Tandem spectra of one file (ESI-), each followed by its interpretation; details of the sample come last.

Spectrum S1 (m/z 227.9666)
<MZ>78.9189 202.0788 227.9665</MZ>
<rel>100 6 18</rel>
<annotation>"Br- (C8H7NO2 lost)" "" "C8H7BrNO2- (precursor)"</annotation>
C8H7BrNO2-; most likely C8H8BrNO2 as [M-H]-. No structure assigned. Confidence 0.99.

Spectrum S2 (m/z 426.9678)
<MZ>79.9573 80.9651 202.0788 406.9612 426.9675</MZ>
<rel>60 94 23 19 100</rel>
Likely inorganic or metal-containing ion. Confidence 0.80.

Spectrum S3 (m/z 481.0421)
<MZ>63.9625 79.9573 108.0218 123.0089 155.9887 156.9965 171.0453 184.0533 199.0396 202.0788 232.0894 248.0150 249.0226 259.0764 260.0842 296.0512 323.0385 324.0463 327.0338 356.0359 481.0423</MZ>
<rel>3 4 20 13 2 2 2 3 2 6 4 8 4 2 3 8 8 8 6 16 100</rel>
<annotation>"" "" "C6H4O2-•" "" "C6H4O3S-•" "C6H5O3S-" "C11H7O2-" "C12H8O2-•" "C12H7O3-" "" "C17H12O-•" "C12H8O4S-•" "C12H9O4S-" "C18H11O2-" "C18H12O2-•" "C17H12O3S-•" "C18H11O4S- (C6H6O3S lost)" "C18H12O4S-•" "C17H11O5S- (C7H6O2S lost)" "C18H12O6S-•" "C24H17O7S2- (precursor)"</annotation>
Tentatively O=S(=O)(c1ccc(O)cc1)c1ccc(Oc2ccc(S(=O)(=O)c3ccc(O)cc3)cc2)cc1 (C24H18O7S2, [M-H]-). Class: Benzene and substituted derivatives. Confidence 0.54.
Possible structures for C24H18O7S2 [M-H]- (probability): O=S(=O)(c1ccc(O)cc1)c1ccc(Oc2ccc(S(=O)(=O)c3ccc(O)cc3)cc2)cc1 (54%) | O=S(=O)(c1ccc(Oc2ccc(S(=O)(=O)c3ccccc3O)cc2)cc1)c1ccccc1O (4%) | other (42%)

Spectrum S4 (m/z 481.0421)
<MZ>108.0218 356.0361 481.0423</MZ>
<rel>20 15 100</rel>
<annotation>"C6H4O2-•" "C18H12O6S-•" "C24H17O7S2- (precursor)"</annotation>
C24H17O7S2-; most likely C24H18O7S2 as [M-H]-. No structure assigned. Class: Benzene and substituted derivatives. A better scan would help confirm this. Confidence 0.92.
Possible structures for C24H18O7S2 [M-H]- (probability): O=S(=O)(c1ccc(O)cc1)c1ccc(Oc2ccc(S(=O)(=O)c3ccc(O)cc3)cc2)cc1 (48%) | O=S(=O)(c1ccc(Oc2ccc(S(=O)(=O)c3ccccc3O)cc2)cc1)c1ccccc1O (3%) | other (49%)

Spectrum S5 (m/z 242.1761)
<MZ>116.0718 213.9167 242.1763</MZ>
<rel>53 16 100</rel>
<annotation>"C5H10NO2- (C8H14O lost)" "" "C13H24NO3- (precursor)"</annotation>
C13H24NO3-; most likely C13H25NO3 as [M-H]-. No structure assigned. Class: Carboxylic acids and derivatives. Confidence 0.92.

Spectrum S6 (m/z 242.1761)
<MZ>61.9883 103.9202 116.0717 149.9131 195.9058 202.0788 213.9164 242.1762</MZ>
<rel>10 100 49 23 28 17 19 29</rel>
Ion formula C13H24NO3-; adduct and structure open. A better scan would help confirm this. Some main peaks are unassigned, so the spectrum may be mixed.

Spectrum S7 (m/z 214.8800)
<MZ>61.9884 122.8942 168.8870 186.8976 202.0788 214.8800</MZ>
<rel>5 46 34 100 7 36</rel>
Likely inorganic or metal-containing ion. Confidence 0.80.

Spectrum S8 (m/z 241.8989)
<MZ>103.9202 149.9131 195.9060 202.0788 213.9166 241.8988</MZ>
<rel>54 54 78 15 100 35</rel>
Likely inorganic or metal-containing ion. Confidence 0.80.

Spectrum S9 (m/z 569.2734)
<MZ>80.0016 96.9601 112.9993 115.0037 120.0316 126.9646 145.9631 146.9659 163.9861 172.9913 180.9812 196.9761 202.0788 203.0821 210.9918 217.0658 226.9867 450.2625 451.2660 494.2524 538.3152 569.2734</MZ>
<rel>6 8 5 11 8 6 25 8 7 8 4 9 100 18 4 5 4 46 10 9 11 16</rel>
<annotation>"" "" "" "C4H3O4-" "" "" "" "" "" "" "" "" "" "" "" "C16H9O-" "" "" "" "" "" "C25H46O12P- (precursor)"</annotation>
C25H46O12P-; most likely C25H47O12P as [M-H]-. No structure assigned. A better scan would help confirm this. Confidence 0.93.

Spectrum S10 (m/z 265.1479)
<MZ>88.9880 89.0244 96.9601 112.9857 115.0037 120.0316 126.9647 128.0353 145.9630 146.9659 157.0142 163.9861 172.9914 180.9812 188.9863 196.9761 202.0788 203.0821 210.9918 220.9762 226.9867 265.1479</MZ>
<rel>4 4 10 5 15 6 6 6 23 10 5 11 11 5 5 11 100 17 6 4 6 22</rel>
Ion formula probably C12H25O4S-. This spectrum alone may not be enough to confirm it. Some main peaks are unassigned, so the spectrum may be mixed.

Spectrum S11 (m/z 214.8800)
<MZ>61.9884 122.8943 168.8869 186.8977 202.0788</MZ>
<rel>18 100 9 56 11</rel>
Likely inorganic or metal-containing ion. Confidence 0.80.

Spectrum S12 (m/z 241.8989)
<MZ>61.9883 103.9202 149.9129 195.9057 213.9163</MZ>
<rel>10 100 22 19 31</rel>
Likely inorganic or metal-containing ion. Confidence 0.80.

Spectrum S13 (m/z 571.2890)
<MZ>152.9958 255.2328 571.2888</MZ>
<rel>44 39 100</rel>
<annotation>"C3H6O5P-" "C16H31O2-" "C25H48O12P- (precursor)"</annotation>
Tentatively the lipid LPI 16:0 (C25H49O12P, [M-H]-). Confidence 0.68.

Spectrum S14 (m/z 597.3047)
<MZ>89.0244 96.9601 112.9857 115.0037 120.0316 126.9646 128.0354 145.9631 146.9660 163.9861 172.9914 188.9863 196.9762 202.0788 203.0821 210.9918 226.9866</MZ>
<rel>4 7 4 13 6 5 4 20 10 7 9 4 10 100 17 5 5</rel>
<annotation>"C3H5O3-" "" "" "C4H3O4-" "" "" "" "" "" "" "" "" "" "" "" "" ""</annotation>
C27H50O12P-; most likely C27H51O12P as [M-H]-. No structure assigned. Class: Glycerophospholipids. A better scan would help confirm this. Confidence 0.92.

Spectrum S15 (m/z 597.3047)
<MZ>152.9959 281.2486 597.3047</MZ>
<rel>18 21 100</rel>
<annotation>"C3H6O5P-" "C18H33O2-" "C27H50O12P- (precursor)"</annotation>
C27H50O12P-; most likely C27H51O12P as [M-H]-. No structure assigned. Confidence 0.99.

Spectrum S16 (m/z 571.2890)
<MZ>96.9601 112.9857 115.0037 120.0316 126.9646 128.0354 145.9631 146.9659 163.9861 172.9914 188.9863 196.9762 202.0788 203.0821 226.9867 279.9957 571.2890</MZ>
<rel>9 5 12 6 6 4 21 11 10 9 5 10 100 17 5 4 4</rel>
<annotation>"" "" "C4H3O4-" "" "" "" "" "" "" "" "" "" "" "" "" "" "C25H48O12P- (precursor)"</annotation>
Probably LPI 16:0, C25H49O12P, as [M-H]-. A better scan would help confirm this. Confidence 0.77.
